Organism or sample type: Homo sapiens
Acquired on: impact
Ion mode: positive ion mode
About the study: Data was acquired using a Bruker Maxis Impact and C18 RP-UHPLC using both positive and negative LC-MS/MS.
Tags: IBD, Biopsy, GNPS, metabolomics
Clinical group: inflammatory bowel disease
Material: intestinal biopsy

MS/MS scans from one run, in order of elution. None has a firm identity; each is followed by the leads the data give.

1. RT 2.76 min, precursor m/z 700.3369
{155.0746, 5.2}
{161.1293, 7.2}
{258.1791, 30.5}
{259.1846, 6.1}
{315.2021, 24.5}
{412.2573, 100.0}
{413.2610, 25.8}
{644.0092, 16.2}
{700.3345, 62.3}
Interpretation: No annotation.

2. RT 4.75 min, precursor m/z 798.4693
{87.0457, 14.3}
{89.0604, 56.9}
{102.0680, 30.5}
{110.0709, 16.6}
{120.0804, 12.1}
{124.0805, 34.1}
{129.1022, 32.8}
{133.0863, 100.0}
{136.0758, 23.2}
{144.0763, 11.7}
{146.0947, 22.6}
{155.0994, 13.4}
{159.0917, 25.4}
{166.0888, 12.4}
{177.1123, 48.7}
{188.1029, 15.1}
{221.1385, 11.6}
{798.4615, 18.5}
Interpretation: Small ions: 159.0917 C10H11N2+, 144.0763 C5H10N3O2+, 136.0758 C8H10NO+, 133.0863 C6H13O3+, 129.1022 C6H13N2O+, 120.0804 C8H10N+, 110.0709 C5H8N3+, 89.0604 C4H9O2+.

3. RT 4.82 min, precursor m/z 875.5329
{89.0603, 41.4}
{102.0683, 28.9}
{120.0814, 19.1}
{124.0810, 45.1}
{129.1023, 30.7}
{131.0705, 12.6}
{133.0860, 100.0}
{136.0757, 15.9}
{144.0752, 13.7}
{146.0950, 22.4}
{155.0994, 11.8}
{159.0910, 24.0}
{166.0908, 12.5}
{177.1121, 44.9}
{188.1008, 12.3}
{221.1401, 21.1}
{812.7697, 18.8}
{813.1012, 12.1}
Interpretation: Small ions: 136.0757 C8H10NO+, 133.0860 C6H13O3+, 131.0705 C6H11O3+, 129.1023 C6H13N2O+, 120.0814 C8H10N+, 89.0603 C4H9O2+.

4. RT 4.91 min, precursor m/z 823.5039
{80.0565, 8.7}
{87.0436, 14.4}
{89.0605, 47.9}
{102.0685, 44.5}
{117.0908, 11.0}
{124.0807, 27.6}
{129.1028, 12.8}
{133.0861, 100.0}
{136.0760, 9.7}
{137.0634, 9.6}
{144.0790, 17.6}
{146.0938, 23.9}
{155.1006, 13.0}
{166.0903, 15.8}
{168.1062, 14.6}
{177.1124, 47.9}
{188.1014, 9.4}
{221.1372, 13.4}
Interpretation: Small ions: 136.0760 C8H10NO+, 133.0861 C6H13O3+, 129.1028 C6H13N2O+, 89.0605 C4H9O2+, 87.0436 C4H7O2+.

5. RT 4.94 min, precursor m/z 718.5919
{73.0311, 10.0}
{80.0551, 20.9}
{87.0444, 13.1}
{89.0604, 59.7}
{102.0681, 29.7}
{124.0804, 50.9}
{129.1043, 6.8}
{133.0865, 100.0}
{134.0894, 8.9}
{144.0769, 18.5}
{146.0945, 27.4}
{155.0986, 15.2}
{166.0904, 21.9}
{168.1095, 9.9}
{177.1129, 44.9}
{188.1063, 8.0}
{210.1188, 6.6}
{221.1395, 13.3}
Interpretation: Small ions: 144.0769 C5H10N3O2+, 133.0865 C6H13O3+, 89.0604 C4H9O2+, 87.0444 C4H7O2+.

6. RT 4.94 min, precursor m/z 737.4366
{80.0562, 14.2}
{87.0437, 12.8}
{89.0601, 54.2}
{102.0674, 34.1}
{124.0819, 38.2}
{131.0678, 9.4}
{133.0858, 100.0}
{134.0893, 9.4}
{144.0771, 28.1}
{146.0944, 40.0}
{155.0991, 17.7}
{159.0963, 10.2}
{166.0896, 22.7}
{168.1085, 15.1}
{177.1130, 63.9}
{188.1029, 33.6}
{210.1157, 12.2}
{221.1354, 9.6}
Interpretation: Small ions: 144.0771 C5H10N3O2+, 133.0858 C6H13O3+, 89.0601 C4H9O2+, 87.0437 C4H7O2+.

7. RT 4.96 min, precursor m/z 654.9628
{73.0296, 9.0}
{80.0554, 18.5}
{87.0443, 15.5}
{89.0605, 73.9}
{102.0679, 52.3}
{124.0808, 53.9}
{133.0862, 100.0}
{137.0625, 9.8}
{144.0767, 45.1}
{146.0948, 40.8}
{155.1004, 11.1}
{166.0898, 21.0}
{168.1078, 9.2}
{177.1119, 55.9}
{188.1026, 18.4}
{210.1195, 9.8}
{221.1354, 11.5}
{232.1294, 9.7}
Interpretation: Small ions: 144.0767 C5H10N3O2+, 133.0862 C6H13O3+, 89.0605 C4H9O2+, 87.0443 C4H7O2+.
